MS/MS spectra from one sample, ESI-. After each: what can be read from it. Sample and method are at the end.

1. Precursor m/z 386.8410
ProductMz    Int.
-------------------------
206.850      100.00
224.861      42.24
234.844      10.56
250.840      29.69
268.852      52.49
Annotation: Reads as inorganic or metal-containing ion. Confidence 0.80. Observed at 11.8 min. CE 30.

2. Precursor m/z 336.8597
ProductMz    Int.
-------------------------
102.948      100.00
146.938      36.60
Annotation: Reads as inorganic or metal-containing ion. Confidence 0.80. Observed at 11.8 min. CE 30.

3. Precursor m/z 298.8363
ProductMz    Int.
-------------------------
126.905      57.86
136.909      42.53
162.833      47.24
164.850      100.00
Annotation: Reads as inorganic or metal-containing ion. Confidence 0.80. Observed at 11.8 min. CE 30.

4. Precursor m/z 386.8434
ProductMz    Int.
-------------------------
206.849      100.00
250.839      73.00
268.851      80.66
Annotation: Reads as inorganic or metal-containing ion. Confidence 0.80. Observed at 12.0 min. CE 30.

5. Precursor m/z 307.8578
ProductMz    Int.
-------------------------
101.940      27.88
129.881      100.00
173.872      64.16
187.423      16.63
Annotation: Reads as inorganic or metal-containing ion. A better scan would help confirm this. Confidence 0.78. Observed at 12.0 min. CE 30.

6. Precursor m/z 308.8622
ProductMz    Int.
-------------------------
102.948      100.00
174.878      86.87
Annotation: Reads as inorganic or metal-containing ion. A better scan would help confirm this. Confidence 0.78. Observed at 12.1 min. CE 30.

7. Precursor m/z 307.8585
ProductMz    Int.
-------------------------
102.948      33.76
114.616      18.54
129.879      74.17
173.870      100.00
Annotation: Reads as inorganic or metal-containing ion. A better scan would help confirm this. Confidence 0.78. Observed at 11.8 min. CE 30.

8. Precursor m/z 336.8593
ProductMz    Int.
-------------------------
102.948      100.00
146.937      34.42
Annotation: Reads as inorganic or metal-containing ion. Confidence 0.80. Observed at 12.0 min. CE 30.

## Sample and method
Species: Ipomoea batatas
Instrument: Shimadzu LCMS-9030
Method: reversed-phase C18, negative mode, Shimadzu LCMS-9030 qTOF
Strain: Bellevue
Extract: 80% methanol
Material: leaves
Sample metadata: number: 2
Title: Metabolomic profiles of sweet potato (Ipomoea batatas) cultivars: Insights into biochemical differences
